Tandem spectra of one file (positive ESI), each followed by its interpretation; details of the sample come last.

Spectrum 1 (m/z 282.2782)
84.0812 <100> "C5H10N+" | 133.0646 <10> | 134.0683 <10> | 267.1594 <3> | 275.2999 <2> | 282.2777 <14> "C18H36NO+ precursor"
ID: Composition C18H36NO+; not identified further. This scan alone may not settle the call. Elutes at 5.4 min.

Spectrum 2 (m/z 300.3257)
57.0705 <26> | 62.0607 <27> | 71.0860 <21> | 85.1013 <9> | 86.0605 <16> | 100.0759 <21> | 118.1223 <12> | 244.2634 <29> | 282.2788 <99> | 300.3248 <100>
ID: Ion C19H42NO+, likely [M+H]+ of C19H41NO; structure open. Elutes at 5.4 min.

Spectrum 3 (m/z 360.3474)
57.0706 <18> "C4H9+" | 70.0657 <14> "C4H8N+" | 71.0862 <12> "C5H11+" | 88.0761 <52> "C4H10NO+" | 114.0722 <20> | 150.1127 <11> "C6H16NO3+" | 217.9223 <10> | 217.9481 <27> | 298.3106 <30> "C19H40NO+" | 360.3478 <100> "C21H46NO3+ precursor"
ID: Best ion formula, uncertain: C21H46NO3+. Elutes at 5.4 min.

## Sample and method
Source: Escherichia coli
Acquired on: Q Exactive HF
Study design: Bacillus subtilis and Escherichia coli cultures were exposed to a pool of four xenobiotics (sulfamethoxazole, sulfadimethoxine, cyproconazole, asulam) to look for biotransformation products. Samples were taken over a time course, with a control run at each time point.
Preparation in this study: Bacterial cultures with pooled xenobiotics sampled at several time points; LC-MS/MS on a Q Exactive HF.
Method: Q Exactive HF
Time: time point 1
Dataset: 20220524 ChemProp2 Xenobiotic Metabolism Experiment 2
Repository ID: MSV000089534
